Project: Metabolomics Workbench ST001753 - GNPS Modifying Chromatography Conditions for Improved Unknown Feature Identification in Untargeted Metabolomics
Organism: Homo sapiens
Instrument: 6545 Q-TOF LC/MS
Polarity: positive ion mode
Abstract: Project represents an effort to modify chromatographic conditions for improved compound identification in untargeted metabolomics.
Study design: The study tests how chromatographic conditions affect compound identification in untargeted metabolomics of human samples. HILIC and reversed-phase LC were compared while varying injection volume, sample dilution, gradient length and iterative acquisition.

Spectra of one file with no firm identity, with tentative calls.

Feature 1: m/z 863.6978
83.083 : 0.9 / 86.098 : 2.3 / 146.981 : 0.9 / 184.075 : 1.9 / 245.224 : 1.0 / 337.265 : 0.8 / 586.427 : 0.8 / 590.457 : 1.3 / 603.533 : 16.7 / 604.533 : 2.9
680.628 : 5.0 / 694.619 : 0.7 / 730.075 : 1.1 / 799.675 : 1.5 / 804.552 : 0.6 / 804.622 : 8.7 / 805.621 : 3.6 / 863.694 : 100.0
Best ion formula, uncertain: C49H97N2NaO6P+.

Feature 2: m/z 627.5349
57.069 : 3.8 C4H9+ / 67.055 : 3.1 / 71.085 : 4.7 C5H11+ / 81.069 : 3.1 C6H9+ / 83.086 : 7.0 C6H11+ / 85.101 : 4.6 C6H13+ / 91.055 : 4.0 / 93.069 : 5.5 C7H9+ / 97.100 : 5.0 / 107.085 : 4.0 C8H11+
109.099 : 4.2 / 119.085 : 4.6 C9H11+ / 121.102 : 3.1 C9H13+ / 203.180 : 6.7 C15H23+ / 269.225 : 4.9 C20H29+ / 341.303 : 43.2 C21H41O3+ / 342.305 : 4.7 / 627.534 : 100.0 precursor
Best ion formula, uncertain: C41H71O4+. Likely class: Glycerolipids.

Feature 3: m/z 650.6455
264.267 : 23.0 C18H34N+ / 265.269 : 2.2 / 266.283 : 6.2 C18H36N+ / 278.283 : 80.9 C19H36N+ / 279.286 : 6.5 / 282.279 : 5.1 C18H36NO+ / 296.295 : 12.3 C19H38NO+ / 602.621 : 4.8 C41H80NO+ / 614.621 : 16.4 C42H80NO+ / 632.632 : 100.0 C42H82NO2+
633.635 : 9.8 / 650.642 : 3.6 precursor
Ion C42H84NO3+, likely [M+H]+ of C42H83NO3; structure open. Likely class: Sphingolipids.

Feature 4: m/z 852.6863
86.096 : 1.6 / 184.073 : 69.6 C5H15NO4P+ / 852.683 : 100.0 precursor
Ion C50H95NO7P+, likely [M+H]+ of C50H94NO7P; structure open. Likely class: Glycerophospholipids.

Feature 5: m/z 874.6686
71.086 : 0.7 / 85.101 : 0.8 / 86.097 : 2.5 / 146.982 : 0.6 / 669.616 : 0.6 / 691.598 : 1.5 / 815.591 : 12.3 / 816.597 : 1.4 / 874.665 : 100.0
Mass differences fit C3H9N to 815.591. Small ions: 86.097 C5H12N+, 85.101 C6H13+. Often a marker: 86.097 (leucine or isoleucine immonium); isomers are possible. No confident formula. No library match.

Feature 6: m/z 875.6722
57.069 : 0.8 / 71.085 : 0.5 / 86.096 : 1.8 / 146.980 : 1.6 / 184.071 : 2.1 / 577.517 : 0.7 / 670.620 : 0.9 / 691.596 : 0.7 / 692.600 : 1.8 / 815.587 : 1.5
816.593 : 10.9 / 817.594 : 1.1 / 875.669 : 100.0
Small ions: 86.096 C5H12N+, 57.069 C4H9+. No confident formula. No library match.

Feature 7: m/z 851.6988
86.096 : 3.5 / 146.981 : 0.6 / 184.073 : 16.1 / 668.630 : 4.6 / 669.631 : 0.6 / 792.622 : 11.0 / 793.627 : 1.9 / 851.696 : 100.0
Mass differences fit C3H9N to 792.622. Small ions: 86.096 C5H12N+. No confident formula. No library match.

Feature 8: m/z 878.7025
86.096 : 1.4 / 184.073 : 56.7 C5H15NO4P+ / 878.700 : 100.0 precursor
Ion C52H97NO7P+, likely [M+H]+ of C52H96NO7P; structure open.
